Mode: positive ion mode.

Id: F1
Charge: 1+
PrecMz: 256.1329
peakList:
  256.1348: 19  # C16H18NO2+ precursor
  105.0340: 100  # C7H5O+
Annotation: Best ion formula, uncertain: C16H18NO2+. A better scan would help confirm this. Retention time: 519 s.

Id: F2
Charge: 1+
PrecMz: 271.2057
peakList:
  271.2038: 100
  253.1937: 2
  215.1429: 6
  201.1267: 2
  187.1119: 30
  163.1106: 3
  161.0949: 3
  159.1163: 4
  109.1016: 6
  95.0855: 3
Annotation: Neutral losses: C4H8 to 215.1429. Formula candidates: C19H27O+ (51% of fragment height). Under C19H27O+: assigned ions: 215.1429 C15H19O+, 187.1119 C13H15O+, 159.1163 C12H15+, 109.1016 C8H13+, 95.0855 C7H11+. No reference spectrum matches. Retention time: 658 s.

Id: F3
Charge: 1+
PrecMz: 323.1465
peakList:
  323.1469: 100  # C15H24NaO6+ precursor
  263.1627: 12
  237.1092: 9  # C11H18NaO4+ (C4H6O2 lost)
  211.0582: 10  # C8H12NaO5+
  124.1209: 7
  123.1173: 8  # C9H15+
  116.0790: 8
  115.0757: 14  # C6H11O2+
  95.0861: 6  # C7H11+
  81.0704: 5  # C6H9+
Annotation: Best ion formula, uncertain: C15H24NaO6+. Another ion of the same compound would help confirm this. Retention time: 569 s.

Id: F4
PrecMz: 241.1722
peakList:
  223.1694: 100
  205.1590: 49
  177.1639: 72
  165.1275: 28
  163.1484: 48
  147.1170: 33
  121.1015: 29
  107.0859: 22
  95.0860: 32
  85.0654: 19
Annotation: Low-mass fragments fit 163.1484 C12H19+, 121.1015 C9H13+, 107.0859 C8H11+, 95.0860 C7H11+. No confident formula. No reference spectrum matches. Retention time: 512 s.

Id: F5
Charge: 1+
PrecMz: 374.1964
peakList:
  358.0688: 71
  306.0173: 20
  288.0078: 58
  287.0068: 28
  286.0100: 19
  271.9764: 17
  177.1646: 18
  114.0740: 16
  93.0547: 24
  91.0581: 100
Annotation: Best ion formula, uncertain: C21H28NO5+. A better scan would help confirm this. Some main peaks are unassigned, so the spectrum may be mixed. Retention time: 629 s.

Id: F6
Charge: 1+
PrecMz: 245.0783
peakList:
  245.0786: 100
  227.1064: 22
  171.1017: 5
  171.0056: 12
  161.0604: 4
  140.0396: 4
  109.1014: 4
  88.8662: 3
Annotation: Composition C12H14NaO4+; not identified further. Another ion of the same compound would help confirm this. Retention time: 476 s.

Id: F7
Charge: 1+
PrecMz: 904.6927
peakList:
  832.8675: 6
  628.4008: 6
  208.2268: 5
  183.9060: 5
  173.1538: 100  # C10H21O2+
  121.9300: 7
  117.0914: 35  # C6H13O2+
  115.1123: 65  # C7H15O+
  115.0755: 7  # C6H11O2+
  101.0966: 12  # C6H13O+
Annotation: Best ion formula, uncertain: C46H98NO15+. Retention time: 699 s.
Chance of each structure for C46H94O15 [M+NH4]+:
  CCCCOCC(C)OCC(C)OCC(C)OCC(C)OCC(C)OCC(C)OCC(C)OCC(C)OCC(C)OCC(C)OCC(C)OCC(C)OCC(C)OCC(C)O: 0.43
  CCCCOC(C)COC(C)COC(C)COC(C)COC(C)COC(C)COC(C)COC(C)COC(C)COC(C)COC(C)COC(C)COC(C)COC(C)CO: 0.09
  something else: 0.48

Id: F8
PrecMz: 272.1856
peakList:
  254.2479: 100
  237.1851: 43
  219.1742: 9
  199.0967: 97  # C10H15O4+ (C4H11N lost)
  181.0860: 13
  155.1069: 10  # C9H15O2+
  151.1119: 22  # C10H15O+
  135.0806: 13  # C9H11O+
  127.1120: 18  # C8H15O+
  100.0763: 10
Annotation: Ion C14H26NO4+, likely [M+NH4]+ of C14H22O4; structure open. Retention time: 547 s.

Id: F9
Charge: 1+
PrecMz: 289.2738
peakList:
  271.2062: 8
  201.1278: 24
  183.1177: 8
  159.1175: 6
  151.1119: 21
  133.1013: 12
  129.1277: 100  # C8H17O+
  111.1173: 21  # C8H15+
  107.0858: 9  # C8H11+
  89.0239: 17
Annotation: Best ion formula, uncertain: C17H37O3+. Retention time: 636 s.

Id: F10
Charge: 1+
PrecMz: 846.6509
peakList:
  604.4433: 5
  344.9573: 5
  232.8702: 4
  231.1949: 10
  175.1324: 6  # C9H19O3+
  173.1536: 100  # C10H21O2+
  153.9474: 4
  117.0912: 32  # C6H13O2+
  115.1120: 77  # C7H15O+
  101.0967: 15  # C6H13O+
Annotation: Ion C43H92NO14+, likely [M+NH4]+ of C43H88O14; structure open. Likely class: Organooxygen compounds. Retention time: 686 s.
Chance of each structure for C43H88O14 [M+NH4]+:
  CCCCOCC(C)OCC(C)OCC(C)OCC(C)OCC(C)OCC(C)OCC(C)OCC(C)OCC(C)OCC(C)OCC(C)OCC(C)OCC(C)O (in silico): 0.17
  CCCCOC(C)COC(C)COC(C)COC(C)COC(C)COC(C)COC(C)COC(C)COC(C)COC(C)COC(C)COC(C)COC(C)CO: 0.09
  something else: 0.74

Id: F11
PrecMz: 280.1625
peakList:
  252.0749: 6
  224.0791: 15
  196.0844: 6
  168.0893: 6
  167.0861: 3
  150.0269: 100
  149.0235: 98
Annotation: Composition C16H23O4+; not identified further. The selected precursor is its M+1 isotope peak. Retention time: 798 s.

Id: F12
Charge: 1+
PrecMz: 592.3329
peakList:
  539.2843: 25
  415.2335: 22  # C21H35O8+
  387.2012: 44  # C19H31O8+
  369.1904: 19
  227.1280: 100  # C12H19O4+
  199.0962: 20  # C10H15O4+
  189.1119: 39  # C9H17O4+
  143.0705: 19  # C7H11O3+
  125.0965: 32  # C8H13O+
  97.1016: 19  # C7H13+
Annotation: Best ion formula, uncertain: C28H50NO12+. Retention time: 550 s.

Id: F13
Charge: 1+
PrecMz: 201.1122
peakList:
  187.0966: 11  # C9H15O4+ (CH2 lost)
  169.0864: 4
  167.0303: 7
  158.0249: 12
  141.0911: 100  # C8H13O2+ (C2H4O2 lost)
  127.0758: 7  # C7H11O2+ (C3H6O2 lost)
  109.0652: 51  # C7H9O+ (C3H8O3 lost)
  81.0705: 68  # C6H9+
  79.0548: 7  # C6H7+
Annotation: Ion C10H17O4+, likely [M+H]+ of C10H16O4; structure open. Retention time: 485 s.
Chance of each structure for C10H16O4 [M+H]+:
  dimethyl cyclohexanedicarboxylate, COC(=O)C1CCC(C(=O)OC)CC1: 0.22
  dimethyl 2-methyl-5-methylidenehexanedioate, C=C(CCC(C)C(=O)OC)C(=O)OC: 0.06
  something else: 0.72

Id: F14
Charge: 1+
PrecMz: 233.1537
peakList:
  233.1536: 62  # C15H21O2+ precursor
  216.0804: 15
  215.1434: 68  # C15H19O+ (H2O lost)
  204.0941: 9
  187.1486: 19  # C14H19+ (CH2O2 lost)
  145.0651: 19  # C10H9O+ (C5H12O lost)
  105.0452: 36
  103.0547: 18  # C8H7+
  95.0497: 100  # C6H7O+
  81.0342: 18  # C5H5O+
Annotation: Ion C15H21O2+, likely [M+H]+ of C15H20O2; structure open. Retention time: 603 s.

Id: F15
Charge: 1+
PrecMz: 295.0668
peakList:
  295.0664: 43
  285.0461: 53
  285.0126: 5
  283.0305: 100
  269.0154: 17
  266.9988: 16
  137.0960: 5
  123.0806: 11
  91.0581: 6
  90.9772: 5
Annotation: No confident formula. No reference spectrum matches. Retention time: 495 s.

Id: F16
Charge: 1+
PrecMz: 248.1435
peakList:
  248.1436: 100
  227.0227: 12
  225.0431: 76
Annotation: Reads as siloxane background ion. Retention time: 670 s.

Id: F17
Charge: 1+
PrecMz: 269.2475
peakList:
  191.1796: 28  # C14H23+ (C3H10O2 lost)
  163.1482: 21
  149.1326: 27
  137.1326: 41  # C10H17+
  127.1120: 24  # C8H15O+
  123.1171: 73  # C9H15+
  111.1172: 23  # C8H15+
  109.1016: 100  # C8H13+
  95.0861: 36  # C7H11+
  83.0862: 29  # C6H11+
Annotation: Ion C17H33O2+, likely [M+H]+ of C17H32O2; structure open. Retention time: 631 s.

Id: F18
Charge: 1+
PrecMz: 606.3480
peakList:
  571.3120: 34  # C29H47O11+ (H2O + NH3 lost)
  553.3011: 39  # C29H45O10+ (2 H2O + NH3 lost)
  415.2335: 30  # C21H35O8+
  401.2172: 65  # C20H33O8+
  397.2228: 34  # C21H33O7+
  383.2062: 48  # C20H31O7+
  227.1280: 100  # C12H19O4+
  213.1120: 45  # C11H17O4+
  189.1124: 47  # C9H17O4+
  125.0963: 47  # C8H13O+
Annotation: Best ion formula, uncertain: C29H52NO12+. Retention time: 566 s.

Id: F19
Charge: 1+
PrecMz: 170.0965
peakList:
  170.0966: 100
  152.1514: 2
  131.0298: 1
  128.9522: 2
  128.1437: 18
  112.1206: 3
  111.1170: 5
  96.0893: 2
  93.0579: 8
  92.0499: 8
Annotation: Best ion formula, uncertain: C12H12N+. The call may need more than this one scan. Retention time: 594 s.

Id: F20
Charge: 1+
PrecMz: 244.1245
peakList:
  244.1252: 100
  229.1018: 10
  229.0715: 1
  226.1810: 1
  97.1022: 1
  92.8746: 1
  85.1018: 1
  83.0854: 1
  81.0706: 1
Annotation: No confident formula. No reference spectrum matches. Retention time: 680 s.

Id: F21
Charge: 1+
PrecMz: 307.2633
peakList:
  307.2638: 59  # C20H35O2+ precursor
  289.2530: 100  # C20H33O+ (H2O lost)
  271.2424: 48  # C20H31+ (2 H2O lost)
  203.1791: 40  # C15H23+
  153.1275: 33  # C10H17O+
  137.1325: 31  # C10H17+
  123.1171: 29  # C9H15+
  109.1016: 46  # C8H13+
  107.0708: 44
  95.0861: 41  # C7H11+
Annotation: Ion C20H35O2+, likely [M+H]+ of C20H34O2; structure open. Retention time: 662 s.

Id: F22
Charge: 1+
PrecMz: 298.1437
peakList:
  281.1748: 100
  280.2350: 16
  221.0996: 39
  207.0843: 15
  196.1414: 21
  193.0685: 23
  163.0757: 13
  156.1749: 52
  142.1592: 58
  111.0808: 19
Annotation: Low-mass fragments fit 156.1749 C10H22N+, 142.1592 C9H20N+, 111.0808 C7H11O+. No confident formula. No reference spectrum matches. Retention time: 617 s.

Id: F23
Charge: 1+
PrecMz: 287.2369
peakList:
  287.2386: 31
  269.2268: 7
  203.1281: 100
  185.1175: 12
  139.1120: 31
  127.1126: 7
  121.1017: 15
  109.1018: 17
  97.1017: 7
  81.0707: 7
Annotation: Composition C20H31O+; not identified further. Some main peaks are unassigned, so the spectrum may be mixed. Retention time: 648 s.

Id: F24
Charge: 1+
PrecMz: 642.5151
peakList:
  625.4890: 10  # C33H69O10+ (NH3 lost)
  299.2944: 8  # C19H39O2+
  177.1126: 21  # C8H17O4+
  133.0863: 67  # C6H13O3+
  117.0915: 11  # C6H13O2+
  97.1015: 10  # C7H13+
  89.0604: 100  # C4H9O2+
  87.0448: 8  # C4H7O2+
  85.1018: 13  # C6H13+
  83.0861: 7  # C6H11+
Annotation: Tentatively CCCCCCCCCCCCCCCOCCOCCOCCOCCOCCOCCOCCOCCOCCO or a related isomer (C33H68O10, [M+NH4]+). Likely class: Organooxygen compounds. Retention time: 693 s.
Chance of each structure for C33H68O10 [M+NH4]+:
  CCCCCCCCCCCCCCCOCCOCCOCCOCCOCCOCCOCCOCCOCCO: 0.50
  something else: 0.50

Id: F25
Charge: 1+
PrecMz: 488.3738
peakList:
  488.3731: 11  # C30H50NO4+ precursor
  425.3058: 89  # C28H41O3+ (C2H9NO lost)
  387.2539: 17  # C24H35O4+
  383.2602: 10
  369.2430: 36
  331.1907: 100  # C20H27O4+
  313.1812: 15
  275.1275: 53  # C16H19O4+
  229.1230: 10  # C15H17O2+
  219.0656: 23  # C12H11O4+
Annotation: Ion C30H50NO4+, likely [M+NH4]+ of C30H46O4; structure open. Retention time: 672 s.

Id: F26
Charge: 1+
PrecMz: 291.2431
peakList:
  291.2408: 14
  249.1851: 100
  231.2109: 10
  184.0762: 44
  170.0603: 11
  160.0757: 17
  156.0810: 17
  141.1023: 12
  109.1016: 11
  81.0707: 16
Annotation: Low-mass fragments fit 141.1023 C7H13N2O+, 109.1016 C8H13+. No confident formula. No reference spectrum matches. Retention time: 608 s.

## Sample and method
Source given for the study: environmental samples
Mass spectrometer: Q Exactive
Preparation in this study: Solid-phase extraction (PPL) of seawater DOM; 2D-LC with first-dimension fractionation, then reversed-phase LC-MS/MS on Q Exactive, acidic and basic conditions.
Material: seawater dissolved organic matter
Method: acidic mobile phase
Setting: surface seawater, pier
Project: 2D-DOM I
